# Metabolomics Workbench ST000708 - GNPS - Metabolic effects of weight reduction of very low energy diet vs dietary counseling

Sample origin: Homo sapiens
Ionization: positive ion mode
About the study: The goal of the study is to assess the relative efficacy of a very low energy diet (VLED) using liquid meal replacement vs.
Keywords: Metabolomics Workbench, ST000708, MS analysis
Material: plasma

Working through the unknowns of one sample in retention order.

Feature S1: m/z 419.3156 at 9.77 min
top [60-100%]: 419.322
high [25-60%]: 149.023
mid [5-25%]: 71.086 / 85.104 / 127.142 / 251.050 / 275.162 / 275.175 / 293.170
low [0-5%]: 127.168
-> Formula candidates: C26H43O4+, score 0.53. Top candidate: [M+H]+ of C26H42O4. Under C26H43O4+: peaks explained: 275.162 C17H23O3+, 149.023 C8H5O3+, 71.086 C5H11+.

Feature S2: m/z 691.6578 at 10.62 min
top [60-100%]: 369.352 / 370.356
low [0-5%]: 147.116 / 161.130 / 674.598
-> Formula candidates: C45H87O4+, score 0.52. Top candidate: [M+H]+ of C45H86O4.

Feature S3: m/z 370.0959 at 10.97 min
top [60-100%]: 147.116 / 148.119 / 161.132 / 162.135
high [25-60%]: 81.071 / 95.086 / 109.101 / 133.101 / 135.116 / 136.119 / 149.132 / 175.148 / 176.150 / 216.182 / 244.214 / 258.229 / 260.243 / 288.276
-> Fragments with one fitting formula: 161.132 C12H17+, 149.132 C11H17+, 147.116 C11H15+, 133.101 C10H13+, 109.101 C8H13+, 95.086 C7H11+, 81.071 C6H9+.

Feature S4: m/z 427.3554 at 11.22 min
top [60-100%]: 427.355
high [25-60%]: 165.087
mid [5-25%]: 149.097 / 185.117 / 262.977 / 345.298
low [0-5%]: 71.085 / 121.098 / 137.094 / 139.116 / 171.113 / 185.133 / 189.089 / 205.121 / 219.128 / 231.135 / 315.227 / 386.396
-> Tentative composition C29H47O2+. The call may need more than this one scan.

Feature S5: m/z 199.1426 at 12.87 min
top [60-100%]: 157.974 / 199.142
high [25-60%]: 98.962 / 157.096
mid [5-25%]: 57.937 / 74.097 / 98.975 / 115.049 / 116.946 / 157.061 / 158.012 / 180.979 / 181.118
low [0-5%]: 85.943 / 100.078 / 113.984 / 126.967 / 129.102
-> Fragments with one fitting formula: 115.049 C4H7N2O2+, 74.097 C4H12N+.

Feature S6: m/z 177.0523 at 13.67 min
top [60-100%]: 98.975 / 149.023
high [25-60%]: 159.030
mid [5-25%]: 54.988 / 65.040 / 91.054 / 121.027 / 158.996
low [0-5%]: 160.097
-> Fragments with one fitting formula: 91.054 C7H7+, 65.040 C5H5+.

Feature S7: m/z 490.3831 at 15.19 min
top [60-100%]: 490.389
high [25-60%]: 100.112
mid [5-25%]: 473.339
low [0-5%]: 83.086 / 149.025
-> Fragments with one fitting formula: 100.112 C6H14N+, 83.086 C6H11+.

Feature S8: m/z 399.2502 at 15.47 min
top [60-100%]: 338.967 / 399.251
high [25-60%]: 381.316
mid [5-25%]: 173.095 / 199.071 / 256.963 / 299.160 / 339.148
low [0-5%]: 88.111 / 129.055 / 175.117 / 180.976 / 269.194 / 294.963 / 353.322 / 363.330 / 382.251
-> Tentative composition C18H40O7P+. A better scan would help confirm this.

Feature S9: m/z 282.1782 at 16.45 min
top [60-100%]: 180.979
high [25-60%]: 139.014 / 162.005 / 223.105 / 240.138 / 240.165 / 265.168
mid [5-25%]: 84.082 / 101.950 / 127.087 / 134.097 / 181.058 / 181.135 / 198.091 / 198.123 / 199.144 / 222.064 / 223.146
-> Neutral losses: C2H2O to 240.165, C3H9N to 223.105. Fragments with one fitting formula: 127.087 C6H11N2O+, 84.082 C5H10N+.

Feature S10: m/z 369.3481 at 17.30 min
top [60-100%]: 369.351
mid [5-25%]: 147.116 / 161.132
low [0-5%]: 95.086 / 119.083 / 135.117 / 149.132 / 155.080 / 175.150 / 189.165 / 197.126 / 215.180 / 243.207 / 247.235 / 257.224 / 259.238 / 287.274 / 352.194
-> Fragments with one fitting formula: 161.132 C12H17+, 149.132 C11H17+, 147.116 C11H15+, 135.117 C10H15+, 95.086 C7H11+. Formula candidates: C22H45N2O2+, score 0.34.
